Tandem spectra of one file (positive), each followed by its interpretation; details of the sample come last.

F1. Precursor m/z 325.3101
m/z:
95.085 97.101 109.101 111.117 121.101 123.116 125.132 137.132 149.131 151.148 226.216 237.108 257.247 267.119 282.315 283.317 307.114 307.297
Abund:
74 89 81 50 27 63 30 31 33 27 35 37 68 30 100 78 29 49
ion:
[C7H11+] [C7H13+] [C8H13+] [C8H15+] [C9H13+] [C9H15+] [C9H17+] [C10H17+] - [C11H19+] - - [C16H33O2+ (loss of C5H8)] - - - - [C21H39O+ (loss of H2O)]
Result: Tentative composition C21H41O2+. Eluted at 2092 s.

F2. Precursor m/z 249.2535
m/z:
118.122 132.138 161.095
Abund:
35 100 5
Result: Low-mass fragments fit 132.138 C7H18NO+, 118.122 C6H16NO+. Eluted at 1967 s.

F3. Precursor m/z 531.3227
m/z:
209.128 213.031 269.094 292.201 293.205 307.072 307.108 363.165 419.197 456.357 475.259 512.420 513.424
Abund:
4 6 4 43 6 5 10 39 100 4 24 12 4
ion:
- [C9H10O4P+] - - - [C15H16O5P+] [C16H20O4P+] - [C23H32O5P+] - [C27H40O5P+ (loss of C4H8)] - -
Result: Tentative composition C31H48O5P+. Eluted at 1964 s.

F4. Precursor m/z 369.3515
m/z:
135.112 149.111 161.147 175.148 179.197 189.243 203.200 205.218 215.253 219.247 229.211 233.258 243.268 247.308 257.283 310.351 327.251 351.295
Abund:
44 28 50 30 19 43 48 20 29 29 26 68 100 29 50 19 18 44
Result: The ion is C27H45+. A better scan would help confirm this. Some main peaks are unassigned, so the spectrum may be mixed. Eluted at 2083 s.

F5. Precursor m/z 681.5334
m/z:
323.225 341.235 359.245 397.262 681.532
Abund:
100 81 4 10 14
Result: Formula candidates: C37H79O6P2+ (97% of fragment height); C39H74N2O5P+ (97% of fragment height). Top candidate: [M+H]+ of C37H78O6P2. Under C37H79O6P2+: main product ions: 397.262 C19H43O4P2+, 359.245 C16H41O4P2+, 341.235 C16H39O3P2+. Eluted at 1870 s.

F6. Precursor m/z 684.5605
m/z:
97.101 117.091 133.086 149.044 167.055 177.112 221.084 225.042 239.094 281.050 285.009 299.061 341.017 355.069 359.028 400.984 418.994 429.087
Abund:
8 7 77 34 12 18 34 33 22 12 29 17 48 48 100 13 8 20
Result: Low-mass fragments fit 97.101 C7H13+. Eluted at 2000 s.

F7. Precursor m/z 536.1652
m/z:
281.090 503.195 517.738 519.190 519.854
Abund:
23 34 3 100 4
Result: Reads as siloxane background ion. A better scan would help confirm this. Eluted at 1897 s.

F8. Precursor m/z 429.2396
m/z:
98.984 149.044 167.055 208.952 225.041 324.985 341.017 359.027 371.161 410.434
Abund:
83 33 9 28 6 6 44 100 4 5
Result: Reads as siloxane background ion. Eluted at 1941 s.

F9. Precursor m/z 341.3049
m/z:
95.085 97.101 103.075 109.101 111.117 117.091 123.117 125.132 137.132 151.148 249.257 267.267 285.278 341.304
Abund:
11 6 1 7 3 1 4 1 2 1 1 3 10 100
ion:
[C7H11+] [C7H13+] [C5H11O2+] [C8H13+] [C8H15+] [C6H13O2+] [C9H15+] [C9H17+] [C10H17+] [C11H19+] [C18H33+ (loss of C3H8O3)] [C18H35O+ (loss of C3H6O2)] [C18H37O2+ (loss of C3H4O)] [precursor]
Result: Likely the lipid MG 18:0 (C21H42O4, [M+H-H2O]+). Eluted at 1877 s.

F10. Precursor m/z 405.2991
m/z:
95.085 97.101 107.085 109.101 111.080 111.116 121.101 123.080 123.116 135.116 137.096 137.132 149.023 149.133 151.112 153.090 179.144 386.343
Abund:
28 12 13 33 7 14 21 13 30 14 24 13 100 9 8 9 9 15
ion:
[C7H11+] [C7H13+] [C8H11+] [C8H13+] [C7H11O+] [C8H15+] [C9H13+] [C8H11O+] [C9H15+] [C10H15+] [C9H13O+] [C10H17+] [C8H5O3+] [C11H17+] [C10H15O+] [C9H13O2+] [C12H19O+] -
Result: Tentative composition C25H41O4+. Eluted at 2078 s.

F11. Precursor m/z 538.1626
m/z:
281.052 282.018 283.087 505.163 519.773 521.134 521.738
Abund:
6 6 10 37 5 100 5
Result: Mass differences fit NH3 to 521.134. Formula candidates: C27H28N3O7S+ (69% of fragment height). Eluted at 2049 s.

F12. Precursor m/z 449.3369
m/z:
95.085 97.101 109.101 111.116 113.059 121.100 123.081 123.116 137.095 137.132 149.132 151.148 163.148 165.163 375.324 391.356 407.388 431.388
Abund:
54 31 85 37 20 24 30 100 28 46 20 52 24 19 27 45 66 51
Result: Low-mass fragments fit 165.163 C12H21+, 163.148 C12H19+, 151.148 C11H19+, 149.132 C11H17+, 137.132 C10H17+, 123.116 C9H15+, 111.116 C8H15+, 109.101 C8H13+, 97.101 C7H13+, 95.085 C7H11+. Eluted at 1912 s.

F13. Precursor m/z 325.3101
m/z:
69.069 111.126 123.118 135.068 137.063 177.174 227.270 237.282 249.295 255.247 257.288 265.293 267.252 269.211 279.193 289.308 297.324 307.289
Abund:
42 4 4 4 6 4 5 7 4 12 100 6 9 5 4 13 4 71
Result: Tentative composition C21H41O2+. A better scan would help confirm this. Eluted at 2093 s.

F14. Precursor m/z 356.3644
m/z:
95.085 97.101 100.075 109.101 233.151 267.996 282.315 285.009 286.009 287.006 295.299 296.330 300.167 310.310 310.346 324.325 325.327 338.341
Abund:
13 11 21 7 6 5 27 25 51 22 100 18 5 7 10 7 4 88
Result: Low-mass fragments fit 109.101 C8H13+, 97.101 C7H13+, 95.085 C7H11+. Eluted at 1849 s.

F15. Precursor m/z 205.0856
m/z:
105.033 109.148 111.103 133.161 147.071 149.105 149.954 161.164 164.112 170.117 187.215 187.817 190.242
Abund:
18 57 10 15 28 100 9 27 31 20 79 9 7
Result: The ion is C12H13O3+. A better scan would help confirm this. Some main peaks are unassigned, so the spectrum may be mixed. Eluted at 1905 s.

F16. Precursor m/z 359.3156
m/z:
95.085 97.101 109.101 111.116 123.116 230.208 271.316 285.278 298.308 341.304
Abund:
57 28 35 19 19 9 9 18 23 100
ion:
[C7H11+] [C7H13+] [C8H13+] [C8H15+] [C9H15+] - - [C18H37O2+ (loss of C3H6O2)] - [C21H41O3+ (loss of H2O)]
Result: Likely the lipid MG 18:0 (C21H42O4, [M+H]+). Eluted at 1853 s.

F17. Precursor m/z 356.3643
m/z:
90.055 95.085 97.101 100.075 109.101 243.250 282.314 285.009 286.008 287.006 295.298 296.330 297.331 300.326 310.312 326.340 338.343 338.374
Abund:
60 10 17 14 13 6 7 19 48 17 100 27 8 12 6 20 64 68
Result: Low-mass fragments fit 109.101 C8H13+, 97.101 C7H13+, 95.085 C7H11+, 90.055 C3H8NO2+. Eluted at 1910 s.

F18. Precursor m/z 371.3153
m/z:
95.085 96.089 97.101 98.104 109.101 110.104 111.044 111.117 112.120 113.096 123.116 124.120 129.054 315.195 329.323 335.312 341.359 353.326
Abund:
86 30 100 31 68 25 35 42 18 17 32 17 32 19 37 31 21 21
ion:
[C7H11+] - [C7H13+] - [C8H13+] - [C6H7O2+] [C8H15+] - [C7H13O+] [C9H15+] - [C6H9O3+] - - - - -
Result: C22H43O4+; most likely C22H42O4 as [M+H]+. No structure assigned. Likely class: Fatty Acyls. A better scan would help confirm this. Eluted at 1997 s.
Ranked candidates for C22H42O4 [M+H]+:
Di(2-ethylhexyl) adipate, CCCCC(CC)COC(=O)CCCCC(=O)OCC(CC)CCCC: 0.13
6-hexadecoxy-6-oxohexanoic acid, CCCCCCCCCCCCCCCCOC(=O)CCCCC(=O)O: 0.09
6-(2-hexyldecoxy)-6-oxohexanoic acid, CCCCCCCCC(CCCCCC)COC(=O)CCCCC(=O)O: 0.04
Dioctyl adipate, CCCCCCCCOC(=O)CCCCC(=O)OCCCCCCCC: 0.03
not listed: 0.71

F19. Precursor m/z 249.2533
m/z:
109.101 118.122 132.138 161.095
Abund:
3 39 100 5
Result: Low-mass fragments fit 132.138 C7H18NO+, 118.122 C6H16NO+. Eluted at 2034 s.

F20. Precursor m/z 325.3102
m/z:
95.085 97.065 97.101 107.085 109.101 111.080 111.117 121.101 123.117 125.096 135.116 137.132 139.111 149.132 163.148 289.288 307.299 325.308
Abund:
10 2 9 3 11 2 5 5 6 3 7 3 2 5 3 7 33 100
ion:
[C7H11+] [C6H9O+] [C7H13+] [C8H11+] [C8H13+] [C7H11O+] [C8H15+] [C9H13+] [C9H15+] [C8H13O+] [C10H15+] [C10H17+] [C9H15O+] [C11H17+] [C12H19+] [C21H37+ (loss of 2 H2O)] [C21H39O+ (loss of H2O)] [precursor]
Result: C21H41O2+; most likely C21H40O2 as [M+H]+. No structure assigned. Likely class: Fatty Acyls. Eluted at 2018 s.

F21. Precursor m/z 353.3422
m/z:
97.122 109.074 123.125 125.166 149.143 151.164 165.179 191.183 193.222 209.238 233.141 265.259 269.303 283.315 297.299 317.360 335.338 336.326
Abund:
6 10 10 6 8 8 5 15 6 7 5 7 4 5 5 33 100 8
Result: The ion is C23H45O2+. A better scan would help confirm this. Some main peaks are unassigned, so the spectrum may be mixed. Eluted at 2053 s.

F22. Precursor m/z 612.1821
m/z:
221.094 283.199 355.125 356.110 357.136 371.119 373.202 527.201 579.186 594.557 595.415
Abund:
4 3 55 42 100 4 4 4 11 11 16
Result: Formula candidates: C27H35NO13P+ (74% of fragment height). Eluted at 1960 s.

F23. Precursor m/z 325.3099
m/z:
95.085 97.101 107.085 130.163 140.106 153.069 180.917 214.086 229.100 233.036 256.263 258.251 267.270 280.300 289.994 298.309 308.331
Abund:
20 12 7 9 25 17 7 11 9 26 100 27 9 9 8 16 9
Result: Tentative composition C21H41O2+. A better scan would help confirm this. Some main peaks are unassigned, so the spectrum may be mixed. Eluted at 2074 s.

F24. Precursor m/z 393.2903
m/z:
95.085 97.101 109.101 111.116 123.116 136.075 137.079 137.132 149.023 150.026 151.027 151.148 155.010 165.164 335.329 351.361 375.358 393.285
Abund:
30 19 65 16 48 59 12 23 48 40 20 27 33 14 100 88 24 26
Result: Low-mass fragments fit 165.164 C12H21+, 151.148 C11H19+, 137.132 C10H17+, 123.116 C9H15+, 111.116 C8H15+, 109.101 C8H13+, 97.101 C7H13+, 95.085 C7H11+. Eluted at 1934 s.

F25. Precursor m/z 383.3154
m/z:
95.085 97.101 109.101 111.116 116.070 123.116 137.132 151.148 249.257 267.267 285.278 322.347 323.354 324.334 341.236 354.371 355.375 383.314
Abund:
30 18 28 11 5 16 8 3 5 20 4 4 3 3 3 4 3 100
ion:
[C7H11+] [C7H13+] [C8H13+] [C8H15+] - [C9H15+] [C10H17+] [C11H19+] [C18H33+] [C18H35O+] [C18H37O2+ (loss of C5H6O2)] - - - - - - [precursor]
Result: Tentative composition C23H43O4+. Eluted at 2033 s.

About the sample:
Organism or sample type: Homo sapiens
MS platform: LTQ Orbitrap Velos
Preparation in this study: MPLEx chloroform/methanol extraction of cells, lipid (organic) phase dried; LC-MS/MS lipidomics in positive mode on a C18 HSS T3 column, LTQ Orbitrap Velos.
Treatment: icMERS-CoV infection
Time: 48 h
Method: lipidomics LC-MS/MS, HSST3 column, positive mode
Material: primary lung fibroblasts
Project: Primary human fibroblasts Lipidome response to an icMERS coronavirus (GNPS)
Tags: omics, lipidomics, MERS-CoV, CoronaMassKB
